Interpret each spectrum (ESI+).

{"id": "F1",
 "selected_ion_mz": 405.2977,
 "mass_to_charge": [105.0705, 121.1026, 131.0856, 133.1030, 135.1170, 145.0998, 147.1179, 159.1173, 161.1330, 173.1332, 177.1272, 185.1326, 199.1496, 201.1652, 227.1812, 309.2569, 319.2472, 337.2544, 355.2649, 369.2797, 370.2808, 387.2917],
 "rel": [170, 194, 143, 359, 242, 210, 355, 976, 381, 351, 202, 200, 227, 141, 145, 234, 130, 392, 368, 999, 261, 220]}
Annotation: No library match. No formula scored well. By mass alone: 173.1332 C13H17+, 161.1330 C12H17+, 159.1173 C12H15+, 135.1170 C10H15+, 131.0856 C10H11+, 105.0705 C8H9+. Retention 6.0 min.

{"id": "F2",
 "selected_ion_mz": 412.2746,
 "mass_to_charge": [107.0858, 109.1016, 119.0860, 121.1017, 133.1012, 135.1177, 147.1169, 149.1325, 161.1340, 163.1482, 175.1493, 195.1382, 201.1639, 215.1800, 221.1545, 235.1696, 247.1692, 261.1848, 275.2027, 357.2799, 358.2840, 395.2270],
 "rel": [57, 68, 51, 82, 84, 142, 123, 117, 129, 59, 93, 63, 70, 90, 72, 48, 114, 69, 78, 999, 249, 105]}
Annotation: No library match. No formula scored well. By mass alone: 163.1482 C12H19+, 149.1325 C11H17+, 147.1169 C11H15+, 135.1177 C10H15+, 133.1012 C10H13+, 121.1017 C9H13+, 119.0860 C9H11+, 109.1016 C8H13+, 107.0858 C8H11+. Retention 6.2 min.

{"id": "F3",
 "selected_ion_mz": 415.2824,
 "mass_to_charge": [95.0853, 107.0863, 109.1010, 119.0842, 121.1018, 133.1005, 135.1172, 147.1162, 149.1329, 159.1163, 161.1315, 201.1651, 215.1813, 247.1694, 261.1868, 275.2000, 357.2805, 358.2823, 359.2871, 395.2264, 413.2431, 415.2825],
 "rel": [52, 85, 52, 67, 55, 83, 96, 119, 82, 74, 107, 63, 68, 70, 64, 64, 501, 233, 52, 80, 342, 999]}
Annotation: [M+Na]+ of C24H40O4; probably Deoxycholic acid, CC(CCC(=O)O)C1CCC2C3CCC4CC(O)CCC4(C)C3CC(O)C12C or a near isomer. This scan alone may not settle the call. (p = 0.88). Retention 6.3 min.
Peaks:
  95.0853 C7H11+
  107.0863 C8H11+
  109.1010 C8H13+
  121.1018 C9H13+
  133.1005 C10H13+
  135.1172 C10H15+
  147.1162 C11H15+
  149.1329 C11H17+
  159.1163 C12H15+
  201.1651 C15H21+
  247.1694 C16H23O2+
  275.2000 C18H27O2+
  357.2805 C24H37O2+ (H3NaO2 lost)
  415.2825 C24H40NaO4+ precursor
Candidates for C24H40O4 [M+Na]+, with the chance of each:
  Deoxycholic acid, CC(CCC(=O)O)C1CCC2C3CCC4CC(O)CCC4(C)C3CC(O)C12C: 41%
  CC(CCC(=O)O)C1CCC2C3CCC4CC(O)CCC4(C)C3C(O)CC12C: 5%
  ChenoDeoxyCholic acid, CC(CCC(=O)O)C1CCC2C3C(O)CC4CC(O)CCC4(C)C3CCC12C: 5%
  CC(CCC(=O)O)C1CC(O)C2C3CCC4CC(O)CCC4(C)C3CCC12C: 3%
  Avideoxycholic acid, CC(CCC(=O)O)C1C(O)CC2C3CCC4CC(O)CCC4(C)C3CCC21C: 3%
  other: 43%

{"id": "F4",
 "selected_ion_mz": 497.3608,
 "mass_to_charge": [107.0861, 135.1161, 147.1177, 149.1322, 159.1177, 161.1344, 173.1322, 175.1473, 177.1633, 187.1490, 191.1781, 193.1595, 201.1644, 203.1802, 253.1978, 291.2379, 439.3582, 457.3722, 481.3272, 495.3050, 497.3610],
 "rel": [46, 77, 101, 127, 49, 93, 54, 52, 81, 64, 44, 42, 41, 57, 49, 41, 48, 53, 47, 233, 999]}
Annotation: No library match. No formula scored well. By mass alone: 173.1322 C13H17+, 159.1177 C12H15+, 149.1322 C11H17+, 147.1177 C11H15+, 107.0861 C8H11+. Retention 6.6 min.

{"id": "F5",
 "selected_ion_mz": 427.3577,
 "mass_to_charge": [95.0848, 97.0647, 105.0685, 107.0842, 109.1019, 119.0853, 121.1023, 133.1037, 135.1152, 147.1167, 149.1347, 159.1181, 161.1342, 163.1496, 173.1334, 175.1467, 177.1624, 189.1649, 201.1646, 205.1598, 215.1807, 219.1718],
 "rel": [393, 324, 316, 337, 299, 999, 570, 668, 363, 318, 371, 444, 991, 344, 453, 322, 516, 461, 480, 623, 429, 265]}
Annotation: Ion formula C29H47O2+; adduct and structure open. This scan alone may not settle the call. Retention 6.8 min.

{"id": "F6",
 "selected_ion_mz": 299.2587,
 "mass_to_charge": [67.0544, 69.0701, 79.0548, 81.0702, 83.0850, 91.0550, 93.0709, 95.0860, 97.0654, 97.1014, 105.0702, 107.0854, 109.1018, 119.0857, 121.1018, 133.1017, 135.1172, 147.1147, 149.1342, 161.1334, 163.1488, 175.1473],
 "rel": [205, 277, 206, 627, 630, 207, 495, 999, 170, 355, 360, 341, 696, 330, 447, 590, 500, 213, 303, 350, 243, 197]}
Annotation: Likely formula C18H34O3 ([M+H]+, ion C18H35O3+). (p = 0.78). Retention 6.9 min.
Peaks:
  67.0544 C5H7+
  69.0701 C5H9+
  79.0548 C6H7+
  81.0702 C6H9+
  83.0850 C6H11+
  91.0550 C7H7+
  93.0709 C7H9+
  95.0860 C7H11+
  97.0654 C6H9O+
  97.1014 C7H13+
  105.0702 C8H9+
  107.0854 C8H11+
  109.1018 C8H13+
  119.0857 C9H11+
  121.1018 C9H13+
  133.1017 C10H13+
  135.1172 C10H15+
  161.1334 C12H17+
  163.1488 C12H19+
Candidates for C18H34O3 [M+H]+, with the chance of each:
  FA 18:1+1O, CCCCCCCCC1OC1CCCCCCCC(=O)O: 30%
  10-Oxooctadecanoic acid, CCCCCCCCC(=O)CCCCCCCCC(=O)O: 5%
  12-Oxooctadecanoic acid, CCCCCCC(=O)CCCCCCCCCCC(=O)O: 4%
  other: 61%

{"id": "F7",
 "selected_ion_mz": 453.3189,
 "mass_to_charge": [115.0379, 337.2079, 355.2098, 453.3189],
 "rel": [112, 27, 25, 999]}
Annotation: Ion formula C24H46NaO6+; adduct and structure open. This scan alone may not settle the call. Retention 7.0 min.

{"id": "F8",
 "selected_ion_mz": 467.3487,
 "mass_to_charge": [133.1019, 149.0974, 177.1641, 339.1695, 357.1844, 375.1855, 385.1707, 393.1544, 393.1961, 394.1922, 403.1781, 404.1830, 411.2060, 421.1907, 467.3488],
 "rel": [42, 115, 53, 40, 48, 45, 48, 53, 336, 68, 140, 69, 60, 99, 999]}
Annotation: Ion formula probably C29H48NaO3+. This scan alone may not settle the call. Retention 7.4 min.

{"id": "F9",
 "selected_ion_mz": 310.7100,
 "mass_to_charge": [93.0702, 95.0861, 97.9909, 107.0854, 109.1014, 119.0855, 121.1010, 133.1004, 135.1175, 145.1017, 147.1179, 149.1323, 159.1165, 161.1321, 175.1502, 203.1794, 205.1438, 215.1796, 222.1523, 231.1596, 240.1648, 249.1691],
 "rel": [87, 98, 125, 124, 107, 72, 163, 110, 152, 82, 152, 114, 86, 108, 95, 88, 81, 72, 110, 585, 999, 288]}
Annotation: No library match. No formula scored well. By mass alone: 109.1014 C8H13+, 107.0854 C8H11+, 95.0861 C7H11+, 93.0702 C7H9+. Retention 7.5 min.

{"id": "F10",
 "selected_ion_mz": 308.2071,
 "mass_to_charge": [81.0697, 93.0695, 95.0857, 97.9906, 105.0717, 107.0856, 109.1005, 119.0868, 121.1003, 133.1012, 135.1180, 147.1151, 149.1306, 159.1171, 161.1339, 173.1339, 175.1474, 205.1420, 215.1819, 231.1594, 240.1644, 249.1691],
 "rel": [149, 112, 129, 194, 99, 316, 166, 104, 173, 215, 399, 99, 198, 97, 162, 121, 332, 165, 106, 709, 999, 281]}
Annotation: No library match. No formula scored well. By mass alone: 107.0856 C8H11+, 95.0857 C7H11+, 93.0695 C7H9+, 81.0697 C6H9+. Retention 7.5 min.

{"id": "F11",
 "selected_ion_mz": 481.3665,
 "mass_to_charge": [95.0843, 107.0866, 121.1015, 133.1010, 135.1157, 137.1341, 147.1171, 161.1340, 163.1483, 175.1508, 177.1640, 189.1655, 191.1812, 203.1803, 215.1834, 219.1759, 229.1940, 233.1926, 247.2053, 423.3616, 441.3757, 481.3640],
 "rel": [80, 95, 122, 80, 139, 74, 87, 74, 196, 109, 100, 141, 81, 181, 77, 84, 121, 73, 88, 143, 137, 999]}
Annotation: Likely formula C30H50O3 ([M+Na]+, ion C30H50NaO3+). (p = 0.85). Retention 7.5 min.
Peaks:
  107.0866 C8H11+
  121.1015 C9H13+
  133.1010 C10H13+
  147.1171 C11H15+
  163.1483 C12H19+
  177.1640 C13H21+
  203.1803 C15H23+
  247.2053 C17H27O+
  481.3640 C30H50NaO3+ precursor

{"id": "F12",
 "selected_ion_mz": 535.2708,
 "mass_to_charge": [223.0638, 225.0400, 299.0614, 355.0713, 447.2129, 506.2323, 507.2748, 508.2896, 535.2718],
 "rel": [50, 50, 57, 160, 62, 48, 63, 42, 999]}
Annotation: Likely siloxane background ion. This scan alone may not settle the call. (p = 0.93). Retention 8.6 min.

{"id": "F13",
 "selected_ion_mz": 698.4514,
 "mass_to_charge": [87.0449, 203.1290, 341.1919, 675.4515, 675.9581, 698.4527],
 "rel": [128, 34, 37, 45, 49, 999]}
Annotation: Likely siloxane background ion. This scan alone may not settle the call. (p = 0.92). Retention 9.7 min.

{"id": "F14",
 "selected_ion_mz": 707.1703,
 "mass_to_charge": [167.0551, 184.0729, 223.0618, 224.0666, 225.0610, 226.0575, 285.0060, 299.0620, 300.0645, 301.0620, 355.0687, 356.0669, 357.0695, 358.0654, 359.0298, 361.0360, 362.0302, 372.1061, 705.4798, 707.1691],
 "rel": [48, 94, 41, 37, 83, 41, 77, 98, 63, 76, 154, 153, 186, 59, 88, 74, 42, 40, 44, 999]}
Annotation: Likely siloxane background ion. (p = 0.95). Retention 9.7 min.

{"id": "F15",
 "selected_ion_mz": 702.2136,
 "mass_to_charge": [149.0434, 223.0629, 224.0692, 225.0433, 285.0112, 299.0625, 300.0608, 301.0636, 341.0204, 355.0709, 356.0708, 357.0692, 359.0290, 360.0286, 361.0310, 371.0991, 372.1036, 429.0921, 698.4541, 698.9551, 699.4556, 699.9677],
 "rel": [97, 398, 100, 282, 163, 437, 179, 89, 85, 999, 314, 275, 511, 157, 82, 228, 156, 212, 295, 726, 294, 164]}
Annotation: Likely siloxane background ion. (p = 0.95). Retention 9.7 min.

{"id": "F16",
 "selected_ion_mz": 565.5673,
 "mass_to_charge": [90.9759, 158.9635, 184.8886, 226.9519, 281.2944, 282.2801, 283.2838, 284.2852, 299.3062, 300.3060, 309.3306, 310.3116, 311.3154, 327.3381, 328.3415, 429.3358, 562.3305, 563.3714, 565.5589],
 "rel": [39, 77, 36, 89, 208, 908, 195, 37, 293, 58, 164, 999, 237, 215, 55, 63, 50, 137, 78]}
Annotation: [M+H]+ of C36H72N2O2; probably N-[2-(hexadecanoylamino)ethyl]octadecanamide, CCCCCCCCCCCCCCCCCC(=O)NCCNC(=O)CCCCCCCCCCCCCCC or a near isomer. This scan alone may not settle the call. (p = 0.73). Retention 10.2 min.
Peaks:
  282.2801 C18H36NO+
  299.3062 C18H39N2O+
  310.3116 C20H40NO+
  327.3381 C20H43N2O+
Candidates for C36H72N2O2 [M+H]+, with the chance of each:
  N-[2-(hexadecanoylamino)ethyl]octadecanamide, CCCCCCCCCCCCCCCCCC(=O)NCCNC(=O)CCCCCCCCCCCCCCC: 73%
  other: 27%

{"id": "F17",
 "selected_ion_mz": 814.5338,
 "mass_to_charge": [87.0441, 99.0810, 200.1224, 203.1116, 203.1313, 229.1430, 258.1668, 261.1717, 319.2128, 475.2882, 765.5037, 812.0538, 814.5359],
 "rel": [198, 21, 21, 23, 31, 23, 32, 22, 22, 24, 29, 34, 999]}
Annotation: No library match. No formula scored well. By mass alone: 99.0810 C6H11O+, 87.0441 C4H7O2+. Retention 10.3 min.

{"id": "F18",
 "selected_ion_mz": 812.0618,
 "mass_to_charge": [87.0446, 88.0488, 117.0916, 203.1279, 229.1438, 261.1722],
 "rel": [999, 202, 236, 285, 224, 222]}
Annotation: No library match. No formula scored well. By mass alone: 117.0916 C6H13O2+, 87.0446 C4H7O2+. Retention 10.3 min.

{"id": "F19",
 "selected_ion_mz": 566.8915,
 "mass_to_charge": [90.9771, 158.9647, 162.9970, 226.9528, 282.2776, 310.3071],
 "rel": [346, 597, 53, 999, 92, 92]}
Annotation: Likely inorganic or metal-containing ion. (p = 0.80). Retention 11.1 min.

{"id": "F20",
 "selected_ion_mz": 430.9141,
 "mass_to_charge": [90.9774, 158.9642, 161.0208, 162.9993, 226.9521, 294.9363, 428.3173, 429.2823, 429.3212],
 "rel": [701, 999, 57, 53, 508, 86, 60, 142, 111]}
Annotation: Probably not a sample metabolite as such: salt cluster ion, C6H6O12Na7+. (p = 0.84). Retention 11.2 min.

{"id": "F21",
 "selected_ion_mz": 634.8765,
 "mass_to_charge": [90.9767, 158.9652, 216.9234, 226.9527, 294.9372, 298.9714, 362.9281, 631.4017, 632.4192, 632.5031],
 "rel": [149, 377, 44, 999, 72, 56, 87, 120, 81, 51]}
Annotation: Likely inorganic or metal-containing ion. (p = 0.80). Retention 11.4 min.

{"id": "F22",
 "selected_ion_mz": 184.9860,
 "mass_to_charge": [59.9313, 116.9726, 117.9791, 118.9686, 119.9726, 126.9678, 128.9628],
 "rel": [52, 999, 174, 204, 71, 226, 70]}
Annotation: Likely inorganic or metal-containing ion. (p = 0.80). Retention 11.4 min.

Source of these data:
Organism or sample type: Mus musculus
Instrument: maXis
Preparation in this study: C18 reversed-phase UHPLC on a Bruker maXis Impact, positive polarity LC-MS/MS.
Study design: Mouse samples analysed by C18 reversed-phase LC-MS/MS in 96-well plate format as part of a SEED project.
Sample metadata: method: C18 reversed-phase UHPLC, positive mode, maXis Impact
Study: SEED - select analysis files
Accession: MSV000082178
